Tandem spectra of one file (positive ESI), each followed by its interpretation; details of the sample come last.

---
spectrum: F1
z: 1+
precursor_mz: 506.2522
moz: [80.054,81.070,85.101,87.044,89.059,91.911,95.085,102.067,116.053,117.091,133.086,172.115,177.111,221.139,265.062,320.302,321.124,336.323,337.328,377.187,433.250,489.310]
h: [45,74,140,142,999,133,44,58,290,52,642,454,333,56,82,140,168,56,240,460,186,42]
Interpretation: Low-mass fragments fit 133.086 C6H13O3+, 117.091 C6H13O2+, 89.059 C4H9O2+, 87.044 C4H7O2+, 85.101 C6H13+, 81.070 C6H9+. Commonly read as 133.086 (polyethylene glycol unit), 89.059 (polyethylene glycol unit), though other structures fit. Elutes at 683 s.

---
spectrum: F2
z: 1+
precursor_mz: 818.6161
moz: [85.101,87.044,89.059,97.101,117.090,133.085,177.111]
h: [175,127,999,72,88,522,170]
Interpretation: [M+NH4]+ of C41H84O14; a weak lead is CCCCCCCCCCCCCCCOCCOCCOCCOCCOCCOCCOCCOCCOCCOCCOCCOCCOCCO or something close to it. Elutes at 687 s.
Structure candidates for C41H84O14 [M+NH4]+, most likely first: 0.50 CCCCCCCCCCCCCCCOCCOCCOCCOCCOCCOCCOCCOCCOCCOCCOCCOCCOCCO; 0.50 not listed
Peak assignments: 85.101 C6H13+; 87.044 C4H7O2+; 89.059 C4H9O2+; 97.101 C7H13+; 117.090 C6H13O2+; 133.085 C6H13O3+; 177.111 C8H17O4+

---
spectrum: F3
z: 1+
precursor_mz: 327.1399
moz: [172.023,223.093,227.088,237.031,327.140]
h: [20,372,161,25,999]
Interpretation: Best ion formula, uncertain: C14H24NaO7+. Elutes at 423 s.
Structure candidates for C14H24O7 [M+Na]+, most likely first: 0.28 [4-propanoyloxy-3-(propanoyloxymethoxy)butyl] propanoate, CCC(=O)OCCC(COC(=O)CC)OCOC(=O)CC; 0.72 not listed
Peak assignments: 223.093 C10H16NaO4+ loss of C4H8O3; 227.088 C9H16NaO5+ loss of C5H8O2; 327.140 C14H24NaO7+ precursor

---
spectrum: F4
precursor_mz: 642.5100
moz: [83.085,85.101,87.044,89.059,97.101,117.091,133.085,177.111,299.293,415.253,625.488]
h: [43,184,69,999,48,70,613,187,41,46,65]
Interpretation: [M+NH4]+ of C33H68O10; a weak lead is CCCCCCCCCCCCCCCOCCOCCOCCOCCOCCOCCOCCOCCOCCO or something close to it. Likely class: Organooxygen compounds. Elutes at 691 s.
Structure candidates for C33H68O10 [M+NH4]+, most likely first: 0.52 CCCCCCCCCCCCCCCOCCOCCOCCOCCOCCOCCOCCOCCOCCO; 0.48 not listed
Peak assignments: 83.085 C6H11+; 85.101 C6H13+; 87.044 C4H7O2+; 89.059 C4H9O2+; 97.101 C7H13+; 117.091 C6H13O2+; 133.085 C6H13O3+; 177.111 C8H17O4+; 299.293 C19H39O2+; 415.253 C18H39O10+; 625.488 C33H69O10+ loss of NH3

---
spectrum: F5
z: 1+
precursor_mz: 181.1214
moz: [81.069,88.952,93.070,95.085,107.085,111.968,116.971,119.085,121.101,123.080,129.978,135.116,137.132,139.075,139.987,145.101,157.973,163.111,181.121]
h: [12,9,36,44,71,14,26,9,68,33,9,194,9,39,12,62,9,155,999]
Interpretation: Likely Dihydroactinidiolide, CC1(C)CCCC2(C)OC(=O)C=C12 (C11H16O2, [M+H]+). Likely class: Benzofurans. Elutes at 468 s.
Structure candidates for C11H16O2 [M+H]+, most likely first: 0.83 Dihydroactinidiolide, CC1(C)CCCC2(C)OC(=O)C=C12; 0.17 not listed
Peak assignments: 81.069 C6H9+ loss of C5H8O2; 93.070 C7H9+ loss of C4H8O2; 95.085 C7H11+ loss of C4H6O2; 107.085 C8H11+ loss of C3H6O2; 119.085 C9H11+ loss of C2H6O2; 121.101 C9H13+ loss of C2H4O2; 123.080 C8H11O+ loss of C3H6O; 135.116 C10H15+ loss of CH2O2; 137.132 C10H17+ loss of CO2; 139.075 C8H11O2+ loss of C3H6; 145.101 C11H13+ loss of 2 H2O; 163.111 C11H15O+ loss of H2O; 181.121 C11H17O2+ precursor

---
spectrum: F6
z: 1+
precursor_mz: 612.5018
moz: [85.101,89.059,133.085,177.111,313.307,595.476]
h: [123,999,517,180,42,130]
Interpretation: [M+NH4]+ of C32H66O9; a weak lead is CCCCCCCCCCCCCCCCOCCOCCOCCOCCOCCOCCOCCOCCO or something close to it. Likely class: Organooxygen compounds. Elutes at 709 s.
Structure candidates for C32H66O9 [M+NH4]+, most likely first: 0.53 CCCCCCCCCCCCCCCCOCCOCCOCCOCCOCCOCCOCCOCCO; 0.47 not listed
Peak assignments: 85.101 C6H13+; 595.476 C32H67O9+ loss of NH3

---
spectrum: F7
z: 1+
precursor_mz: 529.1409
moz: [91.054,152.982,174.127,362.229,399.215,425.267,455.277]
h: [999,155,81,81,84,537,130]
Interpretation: Low-mass fragments fit 174.127 C12H16N+, 91.054 C7H7+. Commonly read as 91.054 (benzyl or tropylium), though other structures fit. Elutes at 667 s.

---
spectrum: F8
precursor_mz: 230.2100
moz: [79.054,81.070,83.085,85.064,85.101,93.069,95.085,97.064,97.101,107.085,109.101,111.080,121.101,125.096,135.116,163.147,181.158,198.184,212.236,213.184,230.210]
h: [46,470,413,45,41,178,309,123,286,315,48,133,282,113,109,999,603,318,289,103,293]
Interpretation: Likely formula C13H27NO2 ([M+H]+, ion C13H28NO2+). Elutes at 529 s.
Peak assignments: 79.054 C6H7+ loss of C7H21NO2; 81.070 C6H9+ loss of C7H19NO2; 83.085 C6H11+ loss of C7H17NO2; 85.064 C5H9O+ loss of C8H19NO; 85.101 C6H13+ loss of C7H15NO2; 93.069 C7H9+ loss of C6H19NO2; 95.085 C7H11+ loss of C6H17NO2; 97.064 C6H9O+ loss of C7H19NO; 97.101 C7H13+ loss of C6H15NO2; 107.085 C8H11+ loss of C5H17NO2; 109.101 C8H13+ loss of C5H15NO2; 111.080 C7H11O+ loss of C6H17NO; 121.101 C9H13+ loss of C4H15NO2; 125.096 C8H13O+ loss of C5H15NO; 135.116 C10H15+ loss of C3H13NO2; 163.147 C12H19+ loss of CH9NO2; 181.158 C12H21O+ loss of CH7NO; 198.184 C12H24NO+ loss of CH4O; 213.184 C13H25O2+ loss of NH3; 230.210 C13H28NO2+ precursor

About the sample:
Source given for the study: environmental samples
Mass spectrometer: Q Exactive
Sample: setting: Amazon rain-forest soil; extract: solid phase extraction (PPL), methanol; material: soil dissolved organic matter; method: C18 reverse phase, positive mode, Q Exactive
Dataset: Soil DOM
Keywords: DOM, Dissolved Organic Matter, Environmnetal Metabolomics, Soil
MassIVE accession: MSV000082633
